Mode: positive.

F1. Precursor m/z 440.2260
Very strong [> 50 %]: m/z 405.1931,387.1780 [C22H27O6+ (2 H2O + NH3 lost)],359.1848 [C21H27O5+ (CH7NO3 lost)]
Strong [20–50 %]: m/z 423.2082,377.1948 [C21H29O6+ (CH5NO2 lost)],359.1461 [C20H23O6+ (C2H11NO2 lost)],405.1487,327.1579 [C20H23O4+],345.1684 [C20H25O5+ (C2H9NO3 lost)],377.1562,391.1735 [C21H27O7+ (CH7NO lost)],313.1781 [C20H25O3+],341.1732 [C21H25O4+ (CH9NO4 lost)],345.1322 [C19H21O6+ (C3H13NO2 lost)],189.0909 [C12H13O2+],317.1738 [C19H25O4+],373.1633 [C21H25O6+ (CH9NO2 lost)],203.1062 [C13H15O2+]
Assignment: C22H34NO8+; most likely C22H30O8 as [M+NH4]+. No structure assigned. Estimated probability 0.95. tR 6.9 min.

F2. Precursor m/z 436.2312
Very strong [> 50 %]: m/z 401.1984,401.1477,355.1894 [C22H27O4+ (CH7NO3 lost)],419.1584,383.1839 [C23H27O5+ (2 H2O + NH3 lost)],419.2072
Strong [20–50 %]: m/z 373.1602,373.2007 [C22H29O5+ (CH5NO2 lost)],337.1792 [C22H25O3+ (CH9NO4 lost)],341.1733 [C21H25O4+ (C2H9NO3 lost)],355.1518 [C21H23O5+ (C2H11NO2 lost)],97.0644 [C6H9O+],359.1465 [C20H23O6+ (C3H11NO lost)],313.1412,157.1005 [C12H13+],341.1366 [C20H21O5+ (C3H13NO2 lost)],135.0799 [C9H11O+],95.0853 [C7H11+]
Assignment: C23H34NO7+; most likely C23H30O7 as [M+NH4]+. No structure assigned. Estimated probability 0.96. tR 6.9 min.

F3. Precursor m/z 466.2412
Very strong [> 50 %]: m/z 431.2105,413.1932 [C24H29O6+ (2 H2O + NH3 lost)]
Strong [20–50 %]: m/z 385.2022,431.1508,449.1763,403.1735 [C22H27O7+ (C2H9NO lost)],403.2113 [C23H31O6+ (CH5NO2 lost)],325.1780 [C21H25O3+],367.1887 [C23H27O4+ (CH9NO4 lost)],371.1833 [C22H27O5+ (C2H9NO3 lost)],449.2206,151.0751 [C9H11O2+],385.1611,173.0954 [C12H13O+],135.0800 [C9H11O+],175.1110 [C12H15O+],109.0644 [C7H9O+],203.1059 [C13H15O2+]
Assignment: Tentative composition C24H36NO8+. Estimated probability 0.76. tR 6.9 min.

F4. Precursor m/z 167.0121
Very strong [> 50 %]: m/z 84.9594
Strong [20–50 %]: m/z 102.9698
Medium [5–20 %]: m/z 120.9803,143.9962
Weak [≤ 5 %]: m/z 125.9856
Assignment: Likely inorganic or metal-containing ion. Estimated probability 0.80. tR 7.0 min.

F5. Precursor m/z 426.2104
Very strong [> 50 %]: m/z 117.0542 [C5H9O3+]
Strong [20–50 %]: m/z 391.1712,169.1216 [C10H17O2+],363.1779 [C20H27O6+ (CH5NO2 lost)],409.1815,373.1582,345.1679 [C20H25O5+ (CH7NO3 lost)]
Medium [5–20 %]: m/z 331.1529 [C19H23O5+ (C2H9NO3 lost)],373.2001,161.0799 [C7H13O4+],391.2122,349.1632 [C19H25O6+ (C2H7NO2 lost)],285.1471 [C18H21O3+],119.0852 [C9H11+],313.1777 [C20H25O3+],313.1413 [C19H21O4+],345.2059,377.1583 [C20H25O7+ (CH7NO lost)]
Assignment: C21H32NO8+; most likely C21H28O8 as [M+NH4]+. No structure assigned. Estimated probability 0.82. tR 7.0 min.

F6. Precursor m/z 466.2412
Very strong [> 50 %]: m/z 431.2087,413.1937 [C24H29O6+ (2 H2O + NH3 lost)],385.2013
Strong [20–50 %]: m/z 371.1858,301.1416 [C18H21O4+],151.0752 [C9H11O2+],449.2193,367.1881 [C23H27O4+ (CH9NO4 lost)],135.0801 [C9H11O+],449.1738,123.0800 [C8H11O+],149.0958 [C10H13O+],385.1610,431.1587,403.1717,107.0850 [C8H11+],161.0952 [C11H13O+],403.2118
Assignment: Tentative composition C24H36NO8+. Estimated probability 0.81. tR 7.0 min.

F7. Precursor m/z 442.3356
Very strong [> 50 %]: m/z 117.0905 [C6H13O2+],117.0541 [C5H9O3+]
Strong [20–50 %]: m/z 175.1322 [C9H19O3+]
Medium [5–20 %]: m/z 233.1743 [C12H25O4+],115.0749 [C6H11O2+],389.1974,407.1597,425.3097 [C21H45O8+ (NH3 lost)],407.2058,347.1474,379.1724,123.0801 [C8H11O+],361.1632,361.1998,177.0903 [C11H13O2+],319.1524,315.1565
Weak [≤ 5 %]: m/z 375.1784
Assignment: Likely PPG (7), CC(O)COC(C)COC(C)COC(C)COC(C)COC(C)COC(C)CO or a close isomer (C21H44O8, [M+NH4]+). Likely class: Organooxygen compounds. A better scan would help confirm this. Estimated probability 0.71. tR 7.0 min.
Structure candidates for C21H44O8 [M+NH4]+, most likely first: PPG (7), CC(O)COC(C)COC(C)COC(C)COC(C)COC(C)COC(C)CO: 0.15; none of these: 0.85

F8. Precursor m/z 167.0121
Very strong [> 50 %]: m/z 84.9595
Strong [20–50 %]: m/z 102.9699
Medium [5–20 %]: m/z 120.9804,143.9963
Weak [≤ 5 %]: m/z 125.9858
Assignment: Likely inorganic or metal-containing ion. Estimated probability 0.80. tR 7.1 min.

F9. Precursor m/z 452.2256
Very strong [> 50 %]: m/z 417.1851,435.2039,371.1831 [C22H27O5+ (CH7NO3 lost)]
Strong [20–50 %]: m/z 399.2225 [C20H33NO7+•],417.2299,399.1719,389.1945 [C22H29O6+ (CH5NO2 lost)],123.0798 [C8H11O+],371.2216,107.0852 [C8H11+],403.1739 [C22H27O7+ (CH7NO lost)],95.0852 [C7H11+],343.1894 [C21H27O4+],311.1626 [C20H23O3+],161.0959 [C11H13O+],339.1569 [C21H23O4+],177.0902 [C11H13O2+],343.1525 [C20H23O5+]
Assignment: Composition C23H34NO8+; not identified further. Estimated probability 1.00. tR 7.1 min.

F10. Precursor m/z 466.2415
Very strong [> 50 %]: m/z 431.2080,155.0699 [C8H11O3+],87.0439 [C4H7O2+]
Strong [20–50 %]: m/z 413.1911,449.2263,123.0800 [C8H11O+],385.1992 [C23H29O5+ (CH7NO3 lost)],173.0803 [C8H13O4+],367.1888 [C23H27O4+ (CH9NO4 lost)],395.1835 [C24H27O5+ (H9NO3 lost)],259.1172 [C12H19O6+],119.0852 [C9H11+],403.2111 [C23H31O6+ (CH5NO2 lost)],371.1846 [C22H27O5+ (C2H9NO3 lost)],431.1581,403.1716,121.1007 [C9H13+],95.0852 [C7H11+]
Assignment: C24H36NO8+; most likely C24H32O8 as [M+NH4]+. No structure assigned. Estimated probability 0.84. tR 7.2 min.

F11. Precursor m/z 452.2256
Very strong [> 50 %]: m/z 417.1857,371.1838 [C22H27O5+ (CH7NO3 lost)]
Strong [20–50 %]: m/z 435.2015,399.1757,389.1941 [C22H29O6+ (CH5NO2 lost)],357.1680 [C21H25O5+ (C2H9NO3 lost)],389.1562,417.2324,325.1779 [C21H25O3+],452.2257 [precursor],339.1575 [C21H23O4+],119.0850 [C9H11+],353.1731 [C22H25O4+ (CH9NO4 lost)],109.1007 [C8H13+],123.0799 [C8H11O+],385.1618 [C22H25O6+ (CH9NO2 lost)],107.0850 [C8H11+],111.0800 [C7H11O+]
Assignment: C23H34NO8+; most likely C23H30O8 as [M+NH4]+. No structure assigned. Estimated probability 0.94. tR 7.2 min.

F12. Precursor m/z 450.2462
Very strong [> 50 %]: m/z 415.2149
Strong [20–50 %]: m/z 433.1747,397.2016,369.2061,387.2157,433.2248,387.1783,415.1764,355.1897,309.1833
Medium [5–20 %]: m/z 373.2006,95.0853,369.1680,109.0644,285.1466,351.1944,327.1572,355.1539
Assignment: Tentative composition C24H36NO7+. A better scan would help confirm this. tR 7.2 min.

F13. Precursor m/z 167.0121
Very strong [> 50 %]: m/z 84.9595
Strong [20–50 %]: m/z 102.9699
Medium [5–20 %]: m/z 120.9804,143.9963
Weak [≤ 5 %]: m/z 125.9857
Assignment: Likely inorganic or metal-containing ion. Estimated probability 0.80. tR 7.3 min.

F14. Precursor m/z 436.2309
Very strong [> 50 %]: m/z 401.1927 [C23H29O6+ (H2O + NH3 lost)],373.2002 [C22H29O5+ (CH5NO2 lost)],383.1815,419.2126
Strong [20–50 %]: m/z 355.1896 [C22H27O4+ (CH7NO3 lost)],419.1645,239.1425 [C17H19O+],373.1602,341.1720
Medium [5–20 %]: m/z 401.1542,121.1007 [C9H13+],289.1427 [C17H21O4+],355.1532 [C21H23O5+ (C2H11NO2 lost)],313.1417,229.0850 [C14H13O3+],161.0953 [C11H13O+],201.1261 [C14H17O+],133.1009 [C10H13+]
Assignment: C23H34NO7+; most likely C23H30O7 as [M+NH4]+. No structure assigned. Estimated probability 0.90. tR 7.3 min.

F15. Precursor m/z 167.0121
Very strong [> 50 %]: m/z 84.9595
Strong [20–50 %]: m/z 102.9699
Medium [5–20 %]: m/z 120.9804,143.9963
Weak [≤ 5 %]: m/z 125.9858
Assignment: Likely inorganic or metal-containing ion. Estimated probability 0.80. tR 7.4 min.

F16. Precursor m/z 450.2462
Very strong [> 50 %]: m/z 415.2163,397.2002 [C24H29O5+ (2 H2O + NH3 lost)],415.1702
Strong [20–50 %]: m/z 433.2291,369.2051 [C23H29O4+ (CH7NO3 lost)],355.1526 [C21H23O5+ (C3H13NO2 lost)],327.1567,135.0800 [C9H11O+],387.1785 [C22H27O6+ (C2H9NO lost)],119.0848 [C9H11+],123.0801 [C8H11O+],387.2182
Medium [5–20 %]: m/z 351.1947 [C23H27O3+ (CH9NO4 lost)],355.1907,397.1573,159.1165 [C12H15+],201.0899 [C13H13O2+],369.1663
Assignment: C24H36NO7+; most likely C24H32O7 as [M+NH4]+. No structure assigned. Estimated probability 0.84. tR 7.5 min.

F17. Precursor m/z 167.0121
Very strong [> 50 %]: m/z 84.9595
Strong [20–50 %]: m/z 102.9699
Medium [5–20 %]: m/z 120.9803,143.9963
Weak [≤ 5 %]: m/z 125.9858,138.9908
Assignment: Likely inorganic or metal-containing ion. Estimated probability 0.80. tR 7.5 min.

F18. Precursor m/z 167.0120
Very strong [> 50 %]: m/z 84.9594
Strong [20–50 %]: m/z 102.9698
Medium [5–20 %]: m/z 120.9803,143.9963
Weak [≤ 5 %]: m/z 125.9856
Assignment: Likely inorganic or metal-containing ion. Estimated probability 0.80. tR 7.6 min.

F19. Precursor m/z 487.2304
Very strong [> 50 %]: m/z 487.2296 [precursor]
Strong [20–50 %]: m/z 451.2459,189.0901 [C12H13O2+],175.1105 [C12H15O+],121.1007 [C9H13+],161.0958 [C11H13O+],177.0899 [C11H13O2+],441.2269 [C26H33O6+ (CH2O2 lost)],109.0645 [C7H9O+],145.1003 [C11H13+],135.0797 [C9H11O+],83.0491 [C5H7O+]
Medium [5–20 %]: m/z 159.0801 [C11H11O+],123.0801 [C8H11O+],149.0958 [C10H13O+],193.0851 [C11H13O3+],469.2674,227.1061 [C15H15O2+]
Assignment: Tentative composition C27H35O8+. Estimated probability 0.81. tR 7.6 min.

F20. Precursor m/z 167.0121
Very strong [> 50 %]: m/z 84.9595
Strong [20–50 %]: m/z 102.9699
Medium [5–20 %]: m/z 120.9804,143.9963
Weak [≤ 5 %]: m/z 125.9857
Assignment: Likely inorganic or metal-containing ion. Estimated probability 0.80. tR 7.7 min.

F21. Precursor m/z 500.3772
Very strong [> 50 %]: m/z 117.0906 [C6H13O2+]
Strong [20–50 %]: m/z 175.1323 [C9H19O3+]
Medium [5–20 %]: m/z 233.1739 [C12H25O4+],115.0750 [C6H11O2+],117.0542 [C5H9O3+],447.3449
Weak [≤ 5 %]: m/z 483.3485,99.0802 [C6H11O+],97.0642,173.0962,123.0801,95.0851,291.2157,135.0795,465.2242,451.1961,205.1211,83.0490
Assignment: Likely PPG (8), CC(O)COC(C)COC(C)COC(C)COC(C)COC(C)COC(C)COC(C)CO (C24H50O9, [M+NH4]+). Likely class: Organooxygen compounds. Estimated probability 0.74. tR 7.7 min.
Structure candidates for C24H50O9 [M+NH4]+, most likely first: PPG (8), CC(O)COC(C)COC(C)COC(C)COC(C)COC(C)COC(C)COC(C)CO: 0.74; OCCCOCCCOCCCOCCCOCCCOCCCOCCCOCCCO: 0.05; CC(O)COC(C)COC(C)COC(C)COCC(C)OCC(C)OCC(C)OCC(C)O: 0.04; none of these: 0.17

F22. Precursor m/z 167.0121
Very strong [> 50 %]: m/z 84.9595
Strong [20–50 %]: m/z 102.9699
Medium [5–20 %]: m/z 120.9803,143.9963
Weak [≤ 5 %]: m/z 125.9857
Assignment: Likely inorganic or metal-containing ion. Estimated probability 0.80. tR 7.8 min.

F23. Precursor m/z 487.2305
Very strong [> 50 %]: m/z 487.2332 [precursor]
Strong [20–50 %]: m/z 427.2092 [C25H31O6+ (C2H4O2 lost)],135.0800 [C9H11O+],469.2635,203.1057 [C13H15O2+]
Medium [5–20 %]: m/z 199.1109 [C14H15O+],469.2152,121.1006 [C9H13+],205.1222 [C13H17O2+],123.0799 [C8H11O+],189.0902 [C12H13O2+],187.1109 [C13H15O+],133.1009 [C10H13+],149.0959 [C10H13O+],95.0852 [C7H11+],201.1267 [C14H17O+],177.0906 [C11H13O2+],163.0756 [C10H11O2+]
Assignment: Tentative composition C27H35O8+. Estimated probability 0.84. tR 7.8 min.
Structure candidates for C27H34O8 [M+H]+, most likely first: Chrodrimanin G, CC(=O)OC1c2c3c(cc(O)c2C(=O)OC1C)OC1(C)C(O)CC2C(C)(C)C(=O)CCC2(C)C1C3: 0.13; COC(=O)CC1OC(C)(C)C2CC(=O)C3(C)C(CCC4(C)C(c5ccoc5)OC(=O)C5OC543)C12C: 0.04; none of these: 0.83

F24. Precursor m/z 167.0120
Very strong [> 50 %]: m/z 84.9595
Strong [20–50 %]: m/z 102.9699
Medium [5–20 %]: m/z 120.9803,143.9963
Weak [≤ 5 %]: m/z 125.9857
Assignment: Likely inorganic or metal-containing ion. Estimated probability 0.80. tR 8.0 min.

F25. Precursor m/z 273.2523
Very strong [> 50 %]: m/z 228.1951 [C13H26NO2+ (C2H7N lost)],175.1476
Strong [20–50 %]: m/z 193.1580,95.0852 [C7H11+],109.1009 [C8H13+]
Medium [5–20 %]: m/z 211.1684,83.0854 [C6H11+],97.1010 [C7H13+],81.0698 [C6H9+],119.0851 [C9H11+],133.1006 [C10H13+],151.1477,111.0801 [C7H11O+],229.1794
Weak [≤ 5 %]: m/z 135.1161 [C10H15+],137.0955 [C9H13O+],147.1162 [C11H15+],149.1316 [C11H17+]
Assignment: Tentative composition C15H33N2O2+. This ion alone may not settle the call. Estimated probability 0.65. tR 8.1 min.

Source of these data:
Source given for the study: environmental samples
MS platform: Q Exactive
This injection: setting: Amazon rain-forest soil; material: soil dissolved organic matter; extract: solid phase extraction (PPL), methanol; method: C18 reverse phase, positive mode, Q Exactive
Project: Soil DOM
